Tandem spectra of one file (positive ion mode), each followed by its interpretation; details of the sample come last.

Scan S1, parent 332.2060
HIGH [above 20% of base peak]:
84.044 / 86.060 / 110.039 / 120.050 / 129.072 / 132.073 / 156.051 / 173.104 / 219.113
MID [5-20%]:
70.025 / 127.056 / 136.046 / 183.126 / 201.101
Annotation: Small ions: 86.060 C4H8NO+, 84.044 C4H6NO+. Often a marker: 84.044 (glutamate or glutamine fragment); isomers are possible. RT 164 s.

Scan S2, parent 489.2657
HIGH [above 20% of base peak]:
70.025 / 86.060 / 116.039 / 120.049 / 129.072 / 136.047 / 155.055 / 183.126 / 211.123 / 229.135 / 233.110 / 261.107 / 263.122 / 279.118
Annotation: Small ions: 86.060 C4H8NO+. RT 165 s.

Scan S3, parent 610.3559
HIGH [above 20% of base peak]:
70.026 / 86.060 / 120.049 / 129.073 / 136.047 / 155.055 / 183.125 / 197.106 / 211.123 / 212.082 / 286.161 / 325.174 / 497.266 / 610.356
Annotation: Small ions: 86.060 C4H8NO+. RT 166 s.

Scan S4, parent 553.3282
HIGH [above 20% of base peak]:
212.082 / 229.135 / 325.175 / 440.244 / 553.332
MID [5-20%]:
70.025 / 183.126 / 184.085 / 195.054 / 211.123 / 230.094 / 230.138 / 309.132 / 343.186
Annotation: Not annotated. RT 167 s.

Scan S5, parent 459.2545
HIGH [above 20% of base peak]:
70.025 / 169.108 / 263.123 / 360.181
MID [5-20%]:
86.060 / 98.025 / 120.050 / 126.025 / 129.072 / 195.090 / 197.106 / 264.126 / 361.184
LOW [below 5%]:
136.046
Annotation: Small ions: 169.108 C7H13N4O+, 86.060 C4H8NO+. RT 167 s.

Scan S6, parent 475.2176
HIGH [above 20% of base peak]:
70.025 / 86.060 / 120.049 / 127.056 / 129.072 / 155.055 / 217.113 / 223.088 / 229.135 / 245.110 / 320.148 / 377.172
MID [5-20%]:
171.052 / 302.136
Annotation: Small ions: 86.060 C4H8NO+. RT 168 s.

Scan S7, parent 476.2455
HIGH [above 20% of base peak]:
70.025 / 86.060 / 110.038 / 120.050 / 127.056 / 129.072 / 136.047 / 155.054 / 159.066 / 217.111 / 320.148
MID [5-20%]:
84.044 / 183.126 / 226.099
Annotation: Small ions: 86.060 C4H8NO+, 84.044 C4H6NO+. Often a marker: 84.044 (glutamate or glutamine fragment); isomers are possible. RT 171 s.

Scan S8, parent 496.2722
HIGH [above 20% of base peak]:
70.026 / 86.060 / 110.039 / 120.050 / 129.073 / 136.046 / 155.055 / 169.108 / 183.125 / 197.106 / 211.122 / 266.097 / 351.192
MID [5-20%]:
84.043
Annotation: Small ions: 169.108 C7H13N4O+, 86.060 C4H8NO+. RT 174 s.

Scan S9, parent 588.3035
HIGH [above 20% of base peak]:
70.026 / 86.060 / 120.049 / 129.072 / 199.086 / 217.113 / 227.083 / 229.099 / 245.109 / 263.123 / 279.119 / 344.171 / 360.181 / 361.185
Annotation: Small ions: 86.060 C4H8NO+. RT 175 s.

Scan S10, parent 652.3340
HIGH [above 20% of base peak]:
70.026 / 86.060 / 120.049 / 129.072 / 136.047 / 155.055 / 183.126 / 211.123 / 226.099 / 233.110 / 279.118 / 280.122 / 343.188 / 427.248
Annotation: Small ions: 86.060 C4H8NO+. RT 176 s.

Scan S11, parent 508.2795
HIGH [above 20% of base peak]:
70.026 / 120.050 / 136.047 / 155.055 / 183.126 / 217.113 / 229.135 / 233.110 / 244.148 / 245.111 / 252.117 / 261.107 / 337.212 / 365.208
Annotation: Unknown. RT 177 s.

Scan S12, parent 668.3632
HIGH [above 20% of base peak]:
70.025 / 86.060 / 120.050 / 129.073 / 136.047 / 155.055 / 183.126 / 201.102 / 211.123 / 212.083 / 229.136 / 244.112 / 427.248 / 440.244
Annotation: Small ions: 86.060 C4H8NO+. RT 177 s.

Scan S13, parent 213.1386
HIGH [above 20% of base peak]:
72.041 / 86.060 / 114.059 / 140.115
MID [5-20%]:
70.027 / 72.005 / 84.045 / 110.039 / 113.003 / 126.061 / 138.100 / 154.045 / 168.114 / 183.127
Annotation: No confident match or formula. RT 180 s.

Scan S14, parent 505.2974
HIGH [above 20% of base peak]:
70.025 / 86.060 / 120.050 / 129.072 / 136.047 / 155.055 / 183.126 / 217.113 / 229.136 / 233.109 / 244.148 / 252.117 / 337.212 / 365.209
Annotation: Small ions: 86.060 C4H8NO+. RT 180 s.

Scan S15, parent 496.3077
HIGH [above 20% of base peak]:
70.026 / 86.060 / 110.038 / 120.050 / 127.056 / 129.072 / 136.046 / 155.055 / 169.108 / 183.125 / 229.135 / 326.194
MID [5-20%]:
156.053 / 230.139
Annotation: Small ions: 169.108 C7H13N4O+, 86.060 C4H8NO+. RT 180 s.

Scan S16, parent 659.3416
HIGH [above 20% of base peak]:
120.049 / 141.074 / 169.072 [C6H9N4O2+] / 199.086 [C12H11N2O+] / 227.083 / 229.099 / 344.171 / 345.173 / 659.340 [C32H47N6O9+ precursor]
MID [5-20%]:
70.026 / 217.113 / 245.109 [C5H17N4O7+] / 316.153 / 491.247 [C19H35N6O9+ (C13H12 lost)]
Annotation: Ion formula probably C32H47N6O9+. This spectrum alone may not be enough to confirm it. Confidence 0.75. RT 181 s.
Structure candidates for C32H46N6O9 [M+H]+, most likely first: 17% CC(N)C(=O)N1CCCC1C(=O)NC(Cc1ccccc1)C(=O)N1CCCC1C(=O)NC(CCC(=O)O)C(=O)NC(C(=O)O)C(C)C (in silico); 83% other

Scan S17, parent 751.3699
HIGH [above 20% of base peak]:
166.061 [C7H8N3O2+] / 169.108 [C7H13N4O+] / 197.106 [C13H13N2+] / 233.110 / 261.107 / 263.123 / 326.159 [C16H24NO6+] / 360.182 / 461.234 / 489.230 [C19H33N6O9+] / 490.233 / 751.369 [C38H51N6O10+ precursor]
MID [5-20%]:
136.047 / 209.071 [C13H9N2O+]
Annotation: Ion formula probably C38H51N6O10+. This spectrum alone may not be enough to confirm it. Confidence 0.55. RT 181 s.
Structure candidates for C38H50N6O10 [M+H]+, most likely first: 42% CC(C)C(NC(=O)C1CCCN1C(=O)C(N)Cc1ccc(O)cc1)C(=O)NC(CCC(=O)O)C(=O)N1CCCC1C(=O)NC(Cc1ccccc1)C(=O)O; 58% other

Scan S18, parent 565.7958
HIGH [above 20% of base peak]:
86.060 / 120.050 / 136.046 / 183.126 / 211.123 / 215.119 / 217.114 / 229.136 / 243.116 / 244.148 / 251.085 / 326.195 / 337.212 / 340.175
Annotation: Small ions: 86.060 C4H8NO+. RT 183 s.

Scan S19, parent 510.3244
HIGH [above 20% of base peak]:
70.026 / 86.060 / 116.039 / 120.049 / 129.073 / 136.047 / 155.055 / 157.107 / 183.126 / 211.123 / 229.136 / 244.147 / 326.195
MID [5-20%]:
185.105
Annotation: Small ions: 86.060 C4H8NO+. RT 183 s.

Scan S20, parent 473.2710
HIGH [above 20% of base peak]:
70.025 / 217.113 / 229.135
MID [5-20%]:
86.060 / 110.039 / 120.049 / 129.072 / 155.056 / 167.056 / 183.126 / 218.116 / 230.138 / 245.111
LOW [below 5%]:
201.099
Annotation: Small ions: 167.056 C6H7N4O2+, 86.060 C4H8NO+. RT 184 s.

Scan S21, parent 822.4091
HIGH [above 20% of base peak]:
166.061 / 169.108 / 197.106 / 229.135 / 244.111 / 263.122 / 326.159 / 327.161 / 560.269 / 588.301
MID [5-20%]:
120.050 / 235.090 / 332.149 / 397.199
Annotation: Small ions: 169.108 C7H13N4O+. RT 185 s.

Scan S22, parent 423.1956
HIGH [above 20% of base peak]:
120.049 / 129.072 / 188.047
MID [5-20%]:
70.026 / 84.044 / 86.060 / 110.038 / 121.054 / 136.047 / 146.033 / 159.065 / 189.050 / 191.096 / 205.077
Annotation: Small ions: 86.060 C4H8NO+, 84.044 C4H6NO+. RT 185 s.

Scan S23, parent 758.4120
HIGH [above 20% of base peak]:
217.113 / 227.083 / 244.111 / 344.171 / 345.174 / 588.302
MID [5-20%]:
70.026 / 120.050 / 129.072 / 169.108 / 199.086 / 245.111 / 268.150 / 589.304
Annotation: Small ions: 169.108 C7H13N4O+. RT 186 s.

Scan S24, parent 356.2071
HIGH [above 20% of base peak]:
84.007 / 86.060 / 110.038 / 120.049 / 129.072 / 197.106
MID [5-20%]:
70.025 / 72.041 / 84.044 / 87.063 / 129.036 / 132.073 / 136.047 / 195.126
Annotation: Small ions: 86.060 C4H8NO+, 84.044 C4H6NO+, 84.007 C3H2NO2+. RT 188 s.

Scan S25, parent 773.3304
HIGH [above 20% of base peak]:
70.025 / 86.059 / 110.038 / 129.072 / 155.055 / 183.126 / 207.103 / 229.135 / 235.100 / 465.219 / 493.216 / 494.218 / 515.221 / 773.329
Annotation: Small ions: 86.059 C4H8NO+. RT 188 s.

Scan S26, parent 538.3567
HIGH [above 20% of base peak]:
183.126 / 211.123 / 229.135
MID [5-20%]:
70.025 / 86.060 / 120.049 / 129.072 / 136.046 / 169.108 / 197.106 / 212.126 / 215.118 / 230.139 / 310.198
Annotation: Small ions: 169.108 C7H13N4O+, 86.060 C4H8NO+. RT 190 s.

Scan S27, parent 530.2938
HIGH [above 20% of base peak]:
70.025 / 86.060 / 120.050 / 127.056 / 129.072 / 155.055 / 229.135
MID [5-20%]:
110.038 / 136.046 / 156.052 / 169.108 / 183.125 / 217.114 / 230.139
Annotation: Small ions: 169.108 C7H13N4O+, 86.060 C4H8NO+. RT 192 s.

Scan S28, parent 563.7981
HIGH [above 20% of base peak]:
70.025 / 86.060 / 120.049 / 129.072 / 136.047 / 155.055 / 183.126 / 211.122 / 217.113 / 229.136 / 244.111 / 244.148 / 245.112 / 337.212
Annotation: Small ions: 86.060 C4H8NO+. RT 193 s.

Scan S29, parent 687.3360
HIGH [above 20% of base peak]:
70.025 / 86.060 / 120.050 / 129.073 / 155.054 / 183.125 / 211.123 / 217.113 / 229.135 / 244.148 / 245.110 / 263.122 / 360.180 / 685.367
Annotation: Small ions: 86.060 C4H8NO+. RT 195 s.

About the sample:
Organism or sample type: Paenibacillus
Mass spectrometer: impact HD
Preparation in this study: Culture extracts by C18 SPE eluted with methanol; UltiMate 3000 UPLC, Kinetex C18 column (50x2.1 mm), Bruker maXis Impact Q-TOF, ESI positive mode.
Time: 48 h
Material: bacterial culture extract
Treatment: coffee extract
Medium: Nutrient Broth
Study: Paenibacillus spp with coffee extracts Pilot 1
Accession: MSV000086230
